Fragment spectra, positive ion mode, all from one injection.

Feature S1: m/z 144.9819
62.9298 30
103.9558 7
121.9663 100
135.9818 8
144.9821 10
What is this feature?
Likely inorganic or metal-containing ion. Confidence 0.80. Retention 1135 s.

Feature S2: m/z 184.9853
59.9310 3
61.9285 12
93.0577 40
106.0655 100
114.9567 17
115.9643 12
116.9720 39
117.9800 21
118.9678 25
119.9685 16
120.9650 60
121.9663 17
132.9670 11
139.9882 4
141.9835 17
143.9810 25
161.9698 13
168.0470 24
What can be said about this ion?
Likely inorganic or metal-containing ion. Confidence 0.80. Retention 913 s.

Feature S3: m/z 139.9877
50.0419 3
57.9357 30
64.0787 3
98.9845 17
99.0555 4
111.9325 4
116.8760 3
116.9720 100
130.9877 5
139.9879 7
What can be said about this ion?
Likely inorganic or metal-containing ion. Confidence 0.80. Retention 951 s.

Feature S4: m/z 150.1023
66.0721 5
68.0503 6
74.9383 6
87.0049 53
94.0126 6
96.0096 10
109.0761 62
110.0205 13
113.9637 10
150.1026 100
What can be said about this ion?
Ion formula C8H12N3+; adduct and structure open. This scan alone may not settle the call. Retention 1170 s.

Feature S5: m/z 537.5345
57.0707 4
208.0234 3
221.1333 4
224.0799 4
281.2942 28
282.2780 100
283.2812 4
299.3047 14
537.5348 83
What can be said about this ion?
Ion formula C34H69N2O2+; adduct and structure open. Retention 996 s.

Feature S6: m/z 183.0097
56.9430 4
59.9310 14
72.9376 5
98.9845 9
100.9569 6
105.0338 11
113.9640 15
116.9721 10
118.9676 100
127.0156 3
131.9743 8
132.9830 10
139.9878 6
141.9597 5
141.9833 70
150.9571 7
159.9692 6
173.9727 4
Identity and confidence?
Likely inorganic or metal-containing ion. Confidence 0.80. Retention 884 s.

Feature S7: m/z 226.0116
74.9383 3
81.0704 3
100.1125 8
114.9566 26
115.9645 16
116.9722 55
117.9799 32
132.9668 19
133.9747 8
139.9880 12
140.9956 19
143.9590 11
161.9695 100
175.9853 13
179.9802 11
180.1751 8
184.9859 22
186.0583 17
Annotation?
Likely inorganic or metal-containing ion. Confidence 0.80. Retention 921 s.

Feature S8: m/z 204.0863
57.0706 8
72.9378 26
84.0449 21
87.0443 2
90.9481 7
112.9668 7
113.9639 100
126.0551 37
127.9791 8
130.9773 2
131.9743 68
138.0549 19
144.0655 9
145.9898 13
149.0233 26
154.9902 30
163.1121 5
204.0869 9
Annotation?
Tentative composition C8H14NO5+. The call may need more than this one scan. Much of the strong signal is not assigned to this ion. Retention 888 s.

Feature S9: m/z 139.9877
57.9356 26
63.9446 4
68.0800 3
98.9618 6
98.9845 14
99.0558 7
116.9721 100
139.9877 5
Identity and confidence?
Likely inorganic or metal-containing ion. This scan alone may not settle the call. Confidence 0.78. Retention 891 s.

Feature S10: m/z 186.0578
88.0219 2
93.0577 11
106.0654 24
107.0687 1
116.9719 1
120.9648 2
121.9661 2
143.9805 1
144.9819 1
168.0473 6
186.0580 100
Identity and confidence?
Tentative composition C8H12NO2S+. Confidence 0.60. Retention 895 s.
Fragment ions: 88.0219: C3H6NS+ (C5H6O2 lost) | 93.0577: C6H7N+• | 106.0654: C7H8N+ (CH4O2S lost) | 168.0473: C8H10NOS+ (H2O lost) | 186.0580: C8H12NO2S+ precursor

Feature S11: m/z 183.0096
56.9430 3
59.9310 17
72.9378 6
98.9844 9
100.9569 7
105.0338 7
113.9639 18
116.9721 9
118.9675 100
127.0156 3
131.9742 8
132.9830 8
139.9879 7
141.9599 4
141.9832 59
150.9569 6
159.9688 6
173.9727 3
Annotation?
Likely inorganic or metal-containing ion. Confidence 0.80. Retention 906 s.

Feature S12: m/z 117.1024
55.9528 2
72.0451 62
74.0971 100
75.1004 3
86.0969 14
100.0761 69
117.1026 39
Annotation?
[M+H]+ of C5H12N2O, probably 1,1-diethylurea, CCN(CC)C(N)=O. Confidence 0.75. Retention 1152 s.
Chance of each structure for C5H12N2O [M+H]+: 1,1-diethylurea, CCN(CC)C(N)=O: 0.75 | none of these: 0.25
Fragment ions: 72.0451: C3H6NO+ (C2H7N lost) | 74.0971: C4H12N+ (HNCO lost) | 100.0761: C5H10NO+ (NH3 lost) | 117.1026: C5H13N2O+ precursor

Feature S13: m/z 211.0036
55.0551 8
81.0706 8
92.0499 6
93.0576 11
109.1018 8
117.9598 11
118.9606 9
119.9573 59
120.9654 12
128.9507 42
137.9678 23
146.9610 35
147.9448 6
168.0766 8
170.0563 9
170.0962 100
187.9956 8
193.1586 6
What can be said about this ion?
Likely inorganic or metal-containing ion. Confidence 0.80. Retention 876 s.

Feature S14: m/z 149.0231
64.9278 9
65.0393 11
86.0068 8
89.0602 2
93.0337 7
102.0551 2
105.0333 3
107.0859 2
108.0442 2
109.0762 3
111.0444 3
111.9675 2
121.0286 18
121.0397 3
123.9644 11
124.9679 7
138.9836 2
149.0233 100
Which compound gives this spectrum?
Ion formula C8H5O3+; adduct and structure open. Possibly formed in the source. Retention 923 s.

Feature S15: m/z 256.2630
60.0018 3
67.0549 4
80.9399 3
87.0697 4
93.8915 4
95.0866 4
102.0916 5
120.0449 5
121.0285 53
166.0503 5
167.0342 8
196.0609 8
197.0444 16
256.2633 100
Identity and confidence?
Ion formula C16H34NO+; adduct and structure open. Possibly formed in the source. Retention 872 s.

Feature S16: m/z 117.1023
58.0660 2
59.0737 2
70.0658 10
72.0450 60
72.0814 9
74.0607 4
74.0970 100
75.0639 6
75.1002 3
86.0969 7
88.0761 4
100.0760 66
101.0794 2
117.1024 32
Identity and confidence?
[M+H]+ of C5H12N2O, probably 1,1-diethylurea, CCN(CC)C(N)=O. Class: Organic carbonic acids and derivatives. Confidence 0.74. Retention 893 s.
Chance of each structure for C5H12N2O [M+H]+: 1,1-diethylurea, CCN(CC)C(N)=O: 0.74 | none of these: 0.26
Fragment ions: 70.0658: C4H8N+ (CH5NO lost) | 72.0450: C3H6NO+ (C2H7N lost) | 72.0814: C4H10N+ (CH3NO lost) | 74.0970: C4H12N+ (HNCO lost) | 88.0761: C4H10NO+ (CH3N lost) | 100.0760: C5H10NO+ (NH3 lost) | 117.1024: C5H13N2O+ precursor

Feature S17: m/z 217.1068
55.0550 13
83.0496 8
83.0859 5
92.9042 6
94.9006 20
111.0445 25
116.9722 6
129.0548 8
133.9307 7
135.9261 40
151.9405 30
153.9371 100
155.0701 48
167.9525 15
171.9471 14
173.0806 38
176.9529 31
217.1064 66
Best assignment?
Tentative composition C10H17O5+. Much of the strong signal is not assigned to this ion. Retention 879 s.

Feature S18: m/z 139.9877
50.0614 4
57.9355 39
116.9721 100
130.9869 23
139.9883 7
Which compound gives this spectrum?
Likely inorganic or metal-containing ion. Confidence 0.65. Retention 1141 s.

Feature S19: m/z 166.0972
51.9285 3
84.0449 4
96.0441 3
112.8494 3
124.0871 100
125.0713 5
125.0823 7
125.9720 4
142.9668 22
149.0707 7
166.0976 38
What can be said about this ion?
C8H12N3O+; most likely C8H11N3O as [M+H]+. No structure assigned. Confidence 0.86. Retention 932 s.
Chance of each structure for C8H11N3O [M+H]+: N-(2,5-dimethylpyrimidin-4-yl)acetamide, CC(=O)Nc1nc(C)ncc1C (in silico): 0.08 | N-(4,6-dimethylpyrimidin-2-yl)acetamide, CC(=O)Nc1nc(C)cc(C)n1: 0.04 | none of these: 0.88
Fragment ions: 124.0871: C6H10N3+ (C2H2O lost) | 125.0713: C6H9N2O+ (C2H3N lost) | 149.0707: C8H9N2O+ (NH3 lost) | 166.0976: C8H12N3O+ precursor

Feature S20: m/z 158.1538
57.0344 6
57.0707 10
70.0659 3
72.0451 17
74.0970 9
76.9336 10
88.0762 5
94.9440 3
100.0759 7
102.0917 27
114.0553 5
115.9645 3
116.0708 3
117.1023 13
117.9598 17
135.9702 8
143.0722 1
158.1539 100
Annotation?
C9H20NO+; most likely C9H19NO as [M+H]+. No structure assigned. Confidence 0.88. Retention 870 s.
Fragment ions: 57.0344: C3H5O+ (C6H15N lost) | 57.0707: C4H9+ (C5H11NO lost) | 70.0659: C4H8N+ (C5H12O lost) | 72.0451: C3H6NO+ (C6H14 lost) | 74.0970: C4H12N+ (C5H8O lost) | 88.0762: C4H10NO+ (C5H10 lost) | 100.0759: C5H10NO+ (C4H10 lost) | 102.0917: C5H12NO+ (C4H8 lost) | 158.1539: C9H20NO+ precursor

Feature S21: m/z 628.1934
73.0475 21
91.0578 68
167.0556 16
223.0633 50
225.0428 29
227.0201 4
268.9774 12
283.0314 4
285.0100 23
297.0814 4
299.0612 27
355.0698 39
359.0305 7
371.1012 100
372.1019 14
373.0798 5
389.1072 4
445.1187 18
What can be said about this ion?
Likely siloxane background ion. Confidence 0.95. Retention 912 s.

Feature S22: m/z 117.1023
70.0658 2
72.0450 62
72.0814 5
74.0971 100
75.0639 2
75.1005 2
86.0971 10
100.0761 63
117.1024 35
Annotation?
[M+H]+ of C5H12N2O, probably 1,1-diethylurea, CCN(CC)C(N)=O. Confidence 0.75. Retention 989 s.
Chance of each structure for C5H12N2O [M+H]+: 1,1-diethylurea, CCN(CC)C(N)=O: 0.75 | none of these: 0.25
Fragment ions: 72.0450: C3H6NO+ (C2H7N lost) | 72.0814: C4H10N+ (CH3NO lost) | 74.0971: C4H12N+ (HNCO lost) | 100.0761: C5H10NO+ (NH3 lost) | 117.1024: C5H13N2O+ precursor

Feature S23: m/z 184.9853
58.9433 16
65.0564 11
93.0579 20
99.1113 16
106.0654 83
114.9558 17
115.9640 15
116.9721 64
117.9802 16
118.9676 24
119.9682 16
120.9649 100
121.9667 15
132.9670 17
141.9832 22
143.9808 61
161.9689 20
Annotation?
Likely inorganic or metal-containing ion. Confidence 0.80. Retention 1055 s.

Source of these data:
Run type: blank
Dataset: MetaboLights MTBLS1550 - GNPS Metabolomics analysis identifies metabolites associated with systemic acquired resistance in Arabidopsis
Repository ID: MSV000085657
